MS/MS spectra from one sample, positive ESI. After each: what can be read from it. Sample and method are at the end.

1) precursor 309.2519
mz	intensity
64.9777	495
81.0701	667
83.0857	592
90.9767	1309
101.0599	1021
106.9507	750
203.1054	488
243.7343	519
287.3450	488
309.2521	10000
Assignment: Best ion formula, uncertain: C16H34N2NaO2+. Another ion of the same compound would help confirm this. It comes off at 4.9 min.

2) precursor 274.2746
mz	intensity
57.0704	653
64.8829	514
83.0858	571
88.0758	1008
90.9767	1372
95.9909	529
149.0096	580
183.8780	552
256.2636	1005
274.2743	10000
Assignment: Ion formula C16H36NO2+; adduct and structure open. It comes off at 5.1 min.

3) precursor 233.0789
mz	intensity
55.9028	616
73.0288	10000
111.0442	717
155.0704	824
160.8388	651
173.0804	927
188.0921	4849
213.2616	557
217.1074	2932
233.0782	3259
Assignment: [M+Na]+ of C11H14O4, probably 2-(2-Hydroxyethoxy)ethyl benzoate, O=C(OCCOCCO)c1ccccc1. Class: Benzene and substituted derivatives. Another ion of the same compound would help confirm this. (p = 0.71). It comes off at 5.0 min.
Assigned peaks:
  73.0288: C3H5O2+
  111.0442: C6H7O2+
  155.0704: C8H11O3+ (C3H3NaO lost)
  173.0804: C8H13O4+ (C3HNa lost)
  233.0782: precursor

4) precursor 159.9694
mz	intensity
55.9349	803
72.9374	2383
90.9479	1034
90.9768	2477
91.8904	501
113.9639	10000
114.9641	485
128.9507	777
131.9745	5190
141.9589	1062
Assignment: Reads as inorganic or metal-containing ion. (p = 0.80). It comes off at 4.7 min.

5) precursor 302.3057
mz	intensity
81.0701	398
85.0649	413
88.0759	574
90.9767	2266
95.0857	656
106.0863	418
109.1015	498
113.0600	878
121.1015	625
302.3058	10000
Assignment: Best ion formula, uncertain: C18H40NO2+. It comes off at 4.8 min.

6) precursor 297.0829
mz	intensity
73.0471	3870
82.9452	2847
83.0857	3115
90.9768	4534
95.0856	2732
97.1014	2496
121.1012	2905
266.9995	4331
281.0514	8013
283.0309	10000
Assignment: Fragments with one fitting formula: 95.0856 C7H11+, 83.0857 C6H11+. Formula: undetermined. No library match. It comes off at 5.0 min.

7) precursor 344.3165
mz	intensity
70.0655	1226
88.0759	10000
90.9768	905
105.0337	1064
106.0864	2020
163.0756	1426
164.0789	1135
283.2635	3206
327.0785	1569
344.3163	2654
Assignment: Tentatively N,N-bis(2-hydroxyethyl)hexadecanamide, CCCCCCCCCCCCCCCC(=O)N(CCO)CCO or a related isomer (C20H41NO3, [M+H]+). Class: Fatty Acyls. (p = 0.56). It comes off at 5.2 min.
Assigned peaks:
  70.0655: C4H8N+
  88.0759: C4H10NO+
  106.0864: C4H12NO2+
  283.2635: C18H35O2+ (C2H7NO lost)
  344.3163: precursor
Candidates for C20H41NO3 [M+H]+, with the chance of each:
  N,N-bis(2-hydroxyethyl)hexadecanamide, CCCCCCCCCCCCCCCC(=O)N(CCO)CCO (56%)
  2-(2-hydroxyethylamino)ethyl hexadecanoate, CCCCCCCCCCCCCCCC(=O)OCCNCCO (in silico) (4%)
  something else (40%)

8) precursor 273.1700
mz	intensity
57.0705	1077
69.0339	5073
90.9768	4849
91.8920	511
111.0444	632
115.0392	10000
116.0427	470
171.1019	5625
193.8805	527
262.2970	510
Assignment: Tentatively dibutyl oxolane-2,5-dicarboxylate, CCCCOC(=O)C1CCC(C(=O)OCCCC)O1 (C14H24O5, [M+H]+). (p = 0.52). It comes off at 5.0 min.
Assigned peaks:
  57.0705: C4H9+
  69.0339: C4H5O+
  111.0444: C6H7O2+
  115.0392: C5H7O3+
  171.1019: C9H15O3+
Candidates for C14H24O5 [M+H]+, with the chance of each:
  dibutyl oxolane-2,5-dicarboxylate, CCCCOC(=O)C1CCC(C(=O)OCCCC)O1 (52%)
  bis(2-methylpropyl) oxolane-2,5-dicarboxylate, CC(C)COC(=O)C1CCC(C(=O)OCC(C)C)O1 (6%)
  something else (42%)

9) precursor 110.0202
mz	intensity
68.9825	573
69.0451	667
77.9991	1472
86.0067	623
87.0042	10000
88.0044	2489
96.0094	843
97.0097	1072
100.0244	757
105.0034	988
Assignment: Reads as magnesium adduct ion (MgC2H4N3O+). (p = 0.91). It comes off at 5.1 min.

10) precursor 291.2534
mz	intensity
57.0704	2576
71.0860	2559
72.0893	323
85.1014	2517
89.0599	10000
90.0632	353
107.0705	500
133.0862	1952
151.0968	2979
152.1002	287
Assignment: Tentatively 2-[2-(2-decoxyethoxy)ethoxy]ethanol, CCCCCCCCCCOCCOCCOCCO or a related isomer (C16H34O4, [M+H]+). (p = 0.53). It comes off at 5.2 min.
Assigned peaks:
  57.0704: C4H9+
  71.0860: C5H11+
  85.1014: C6H13+
  107.0705: C4H11O3+
  151.0968: C6H15O4+
Candidates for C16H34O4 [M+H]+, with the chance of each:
  2-[2-(2-decoxyethoxy)ethoxy]ethanol, CCCCCCCCCCOCCOCCOCCO (53%)
  2-[2-(2-decan-2-yloxyethoxy)ethoxy]ethanol, CCCCCCCCC(C)OCCOCCOCCO (4%)
  something else (43%)

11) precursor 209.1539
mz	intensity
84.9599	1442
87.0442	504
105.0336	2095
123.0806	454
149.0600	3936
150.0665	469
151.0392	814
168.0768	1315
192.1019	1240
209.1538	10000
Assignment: Best ion formula, uncertain: C13H21O2+. Another ion of the same compound would help confirm this. It comes off at 4.8 min.

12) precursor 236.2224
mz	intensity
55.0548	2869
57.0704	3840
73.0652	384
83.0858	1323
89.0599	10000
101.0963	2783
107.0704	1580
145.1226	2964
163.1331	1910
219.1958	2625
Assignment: [M+NH4]+ of C12H26O3, probably 1-[2-(2-butoxyethoxy)ethoxy]butane, CCCCOCCOCCOCCCC. Class: Organooxygen compounds. (p = 0.76). It comes off at 4.9 min.
Assigned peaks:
  55.0548: C4H7+
  57.0704: C4H9+
  83.0858: C6H11+
  101.0963: C6H13O+
  107.0704: C4H11O3+
  163.1331: C8H19O3+ (C4H11N lost)
  219.1958: C12H27O3+ (NH3 lost)
Candidates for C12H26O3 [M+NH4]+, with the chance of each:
  1-[2-(2-butoxyethoxy)ethoxy]butane, CCCCOCCOCCOCCCC (76%)
  something else (24%)

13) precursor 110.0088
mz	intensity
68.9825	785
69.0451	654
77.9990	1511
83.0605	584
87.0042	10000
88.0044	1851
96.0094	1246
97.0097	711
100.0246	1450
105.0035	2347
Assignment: Reads as magnesium adduct ion (MgC3H4NO2+). (p = 0.94). It comes off at 4.9 min.

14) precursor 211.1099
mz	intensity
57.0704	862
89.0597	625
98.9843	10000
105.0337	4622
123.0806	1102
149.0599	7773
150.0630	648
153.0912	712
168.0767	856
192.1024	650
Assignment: Best ion formula, uncertain: C8H20O4P+. It comes off at 5.2 min.

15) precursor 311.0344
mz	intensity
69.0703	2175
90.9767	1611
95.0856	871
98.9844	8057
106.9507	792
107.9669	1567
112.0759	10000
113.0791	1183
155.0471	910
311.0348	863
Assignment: Fragments with one fitting formula: 95.0856 C7H11+, 69.0703 C5H9+. Formula: undetermined. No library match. It comes off at 5.2 min.

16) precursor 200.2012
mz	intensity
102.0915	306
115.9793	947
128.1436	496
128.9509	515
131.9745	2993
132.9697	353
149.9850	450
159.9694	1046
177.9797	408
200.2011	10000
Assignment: Ion formula C12H26NO+; adduct and structure open. This scan alone may not settle the call. It comes off at 5.0 min.

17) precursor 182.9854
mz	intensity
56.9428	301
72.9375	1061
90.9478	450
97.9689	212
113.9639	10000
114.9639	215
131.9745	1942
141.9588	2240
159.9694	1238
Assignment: Reads as inorganic or metal-containing ion. (p = 0.80). It comes off at 5.1 min.

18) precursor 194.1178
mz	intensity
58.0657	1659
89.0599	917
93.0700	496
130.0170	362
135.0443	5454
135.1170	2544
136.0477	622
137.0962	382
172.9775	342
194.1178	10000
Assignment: Best ion formula, uncertain: C11H16NO2+. (p = 0.80). It comes off at 5.1 min.
Assigned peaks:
  58.0657: C3H8N+
  93.0700: C7H9+
  135.0443: C8H7O2+ (C3H9N lost)
  135.1170: C10H15+ (CHNO2 lost)
  137.0962: C9H13O+ (C2H3NO lost)
  194.1178: precursor
Candidates, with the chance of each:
  (3-carboxyphenyl)methyl-trimethylazanium, C[N+](C)(C)Cc1cccc(C(=O)O)c1 as [M]+ (30%)
  (4-carboxyphenyl)methyl-trimethylazanium, C[N+](C)(C)Cc1ccc(C(=O)O)cc1 as [M]+ (17%)
  1,3-Benzodioxolylbutanamine, CCC(N)Cc1ccc2c(c1)OCO2 as [M+H]+ (7%)
  something else (46%)

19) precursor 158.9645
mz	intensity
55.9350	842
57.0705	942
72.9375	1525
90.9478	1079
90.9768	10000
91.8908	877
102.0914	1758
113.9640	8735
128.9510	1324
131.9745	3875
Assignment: Reads as inorganic or metal-containing ion. (p = 0.80). It comes off at 5.2 min.

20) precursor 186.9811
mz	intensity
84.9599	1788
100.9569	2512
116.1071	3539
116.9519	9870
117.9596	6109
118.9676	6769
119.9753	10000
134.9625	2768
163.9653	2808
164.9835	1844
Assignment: Reads as inorganic or metal-containing ion. (p = 0.80). It comes off at 4.8 min.

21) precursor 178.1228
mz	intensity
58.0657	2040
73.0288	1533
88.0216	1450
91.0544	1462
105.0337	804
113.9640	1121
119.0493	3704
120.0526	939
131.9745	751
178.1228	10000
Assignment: Ion formula C11H16NO+; adduct and structure open. It comes off at 4.9 min.

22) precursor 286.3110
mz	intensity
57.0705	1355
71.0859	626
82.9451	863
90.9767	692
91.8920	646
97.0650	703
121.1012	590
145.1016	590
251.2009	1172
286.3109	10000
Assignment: Ion formula C18H40NO+; adduct and structure open. This scan alone may not settle the call. It comes off at 5.1 min.

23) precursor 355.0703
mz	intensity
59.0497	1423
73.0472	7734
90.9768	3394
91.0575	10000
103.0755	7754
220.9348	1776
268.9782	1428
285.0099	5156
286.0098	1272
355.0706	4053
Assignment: Fragments with one fitting formula: 103.0755 C5H11O2+, 59.0497 C3H7O+. Formula: undetermined. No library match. It comes off at 4.8 min.

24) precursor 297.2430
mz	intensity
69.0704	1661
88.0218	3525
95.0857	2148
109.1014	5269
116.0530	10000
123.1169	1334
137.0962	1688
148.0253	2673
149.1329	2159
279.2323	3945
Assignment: Ion formula C18H33O3+; adduct and structure open. (p = 0.99). It comes off at 5.2 min.
Assigned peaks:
  69.0704: C5H9+
  95.0857: C7H11+
  109.1014: C8H13+
  123.1169: C9H15+
  137.0962: C9H13O+
  149.1329: C11H17+
  279.2323: C18H31O2+ (H2O lost)

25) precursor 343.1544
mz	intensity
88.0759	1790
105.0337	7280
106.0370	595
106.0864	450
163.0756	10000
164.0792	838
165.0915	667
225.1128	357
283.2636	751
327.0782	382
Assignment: Tentatively Di(propylene glycol) dibenzoate, CC(COCC(C)OC(=O)c1ccccc1)OC(=O)c1ccccc1 (C20H22O5, [M+H]+). Class: Benzene and substituted derivatives. (p = 0.59). It comes off at 5.3 min.
Assigned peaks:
  105.0337: C7H5O+
  163.0756: C10H11O2+
  165.0915: C10H13O2+
Candidates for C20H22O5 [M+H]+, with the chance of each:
  Di(propylene glycol) dibenzoate, CC(COCC(C)OC(=O)c1ccccc1)OC(=O)c1ccccc1 (59%)
  2-(2-benzoyloxypropoxy)propyl benzoate, CC(COC(=O)c1ccccc1)OCC(C)OC(=O)c1ccccc1 (11%)
  3-(3-benzoyloxypropoxy)propyl benzoate, O=C(OCCCOCCCOC(=O)c1ccccc1)c1ccccc1 (10%)
  2-(1-benzoyloxypropan-2-yloxy)propyl benzoate, CC(COC(=O)c1ccccc1)OC(C)COC(=O)c1ccccc1 (9%)
  something else (11%)

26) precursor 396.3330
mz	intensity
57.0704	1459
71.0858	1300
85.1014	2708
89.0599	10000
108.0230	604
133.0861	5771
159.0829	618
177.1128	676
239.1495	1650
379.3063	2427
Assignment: Tentatively 2-[2-[2-[2-(2-decoxyethoxy)ethoxy]ethoxy]ethoxy]ethanol, CCCCCCCCCCOCCOCCOCCOCCOCCO or a related isomer (C20H42O6, [M+NH4]+). Class: Organooxygen compounds. (p = 0.51). It comes off at 5.2 min.
Assigned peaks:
  57.0704: C4H9+
  71.0858: C5H11+
  85.1014: C6H13+
  89.0599: C4H9O2+
  133.0861: C6H13O3+
  177.1128: C8H17O4+
  239.1495: C10H23O6+
  379.3063: C20H43O6+ (NH3 lost)
Candidates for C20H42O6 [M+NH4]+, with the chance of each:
  2-[2-[2-[2-(2-decoxyethoxy)ethoxy]ethoxy]ethoxy]ethanol, CCCCCCCCCCOCCOCCOCCOCCOCCO (51%)
  CCCCC(C)CCCCOCCOCCOCCOCCOCCO (6%)
  CCCCCCC(C)CCOCCOCCOCCOCCOCCO (5%)
  CC(C)CCCCCCCOCCOCCOCCOCCOCCO (4%)
  CCCCCC(C)CCCOCCOCCOCCOCCOCCO (4%)
  something else (30%)

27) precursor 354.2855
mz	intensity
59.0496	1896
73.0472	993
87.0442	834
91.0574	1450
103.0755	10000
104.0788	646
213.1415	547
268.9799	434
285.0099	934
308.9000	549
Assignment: Likely formula C17H36O6 ([M+NH4]+, ion C17H40NO6+). Class: Organooxygen compounds. (p = 0.72). It comes off at 4.8 min.
Assigned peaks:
  59.0496: C3H7O+
  87.0442: C4H7O2+
  103.0755: C5H11O2+
Candidates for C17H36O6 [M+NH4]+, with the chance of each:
  CCCCOCCOCCOCOCCOCCOCCCC (21%)
  CCCCCCOCCOCCOCCOCCOCCOC (7%)
  something else (72%)

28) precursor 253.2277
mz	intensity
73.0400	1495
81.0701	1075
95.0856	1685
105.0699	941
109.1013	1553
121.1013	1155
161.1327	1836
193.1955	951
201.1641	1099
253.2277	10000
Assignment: Best ion formula, uncertain: C15H29N2O+. This scan alone may not settle the call. (p = 0.78). It comes off at 4.8 min.
Assigned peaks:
  73.0400: C2H5N2O+
  81.0701: C6H9+
  95.0856: C7H11+
  105.0699: C8H9+
  109.1013: C8H13+
  121.1013: C9H13+
  161.1327: C12H17+ (C3H12N2O lost)
  193.1955: C14H25+ (CH4N2O lost)
  253.2277: precursor

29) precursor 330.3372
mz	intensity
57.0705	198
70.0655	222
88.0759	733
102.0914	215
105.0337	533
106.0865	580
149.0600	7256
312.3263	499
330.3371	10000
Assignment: Likely formula C20H40O2 ([M+NH4]+, ion C20H44NO2+). It comes off at 5.1 min.

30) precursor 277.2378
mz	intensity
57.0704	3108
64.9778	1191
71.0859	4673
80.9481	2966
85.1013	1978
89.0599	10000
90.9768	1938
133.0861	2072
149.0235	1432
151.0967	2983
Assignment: Tentatively 2-[2-(2-nonoxyethoxy)ethoxy]ethanol, CCCCCCCCCOCCOCCOCCO (C15H32O4, [M+H]+). Class: Organooxygen compounds. (p = 0.69). It comes off at 4.9 min.
Assigned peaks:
  57.0704: C4H9+
  71.0859: C5H11+
  85.1013: C6H13+
  151.0967: C6H15O4+
Candidates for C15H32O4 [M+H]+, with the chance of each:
  2-[2-(2-nonoxyethoxy)ethoxy]ethanol, CCCCCCCCCOCCOCCOCCO (69%)
  something else (31%)

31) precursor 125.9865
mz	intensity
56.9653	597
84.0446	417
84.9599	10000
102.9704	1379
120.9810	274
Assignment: Reads as calcium adduct ion (CaC3H4NO2+). (p = 0.65). It comes off at 5.0 min.

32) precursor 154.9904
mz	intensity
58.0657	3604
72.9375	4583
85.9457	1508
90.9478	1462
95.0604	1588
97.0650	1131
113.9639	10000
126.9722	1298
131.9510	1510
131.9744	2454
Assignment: Reads as inorganic or metal-containing ion. (p = 0.80). It comes off at 4.8 min.

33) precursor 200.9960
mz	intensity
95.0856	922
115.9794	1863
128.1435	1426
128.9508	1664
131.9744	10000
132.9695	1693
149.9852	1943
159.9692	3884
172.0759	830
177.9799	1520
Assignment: Reads as inorganic or metal-containing ion. (p = 0.80). It comes off at 4.8 min.

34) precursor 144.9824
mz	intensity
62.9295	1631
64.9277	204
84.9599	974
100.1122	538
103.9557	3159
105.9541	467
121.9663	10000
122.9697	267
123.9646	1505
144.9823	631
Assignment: Reads as inorganic or metal-containing ion. (p = 0.80). It comes off at 4.8 min.

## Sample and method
Acquired on: Q Exactive
Study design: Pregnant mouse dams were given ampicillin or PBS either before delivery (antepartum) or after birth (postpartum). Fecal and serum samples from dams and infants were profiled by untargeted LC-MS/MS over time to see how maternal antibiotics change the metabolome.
This injection: method: C18 positive mode DDA Q Exactive; run type: blank
Dataset: Maternal Infant Mouse Antibiotics
Accession: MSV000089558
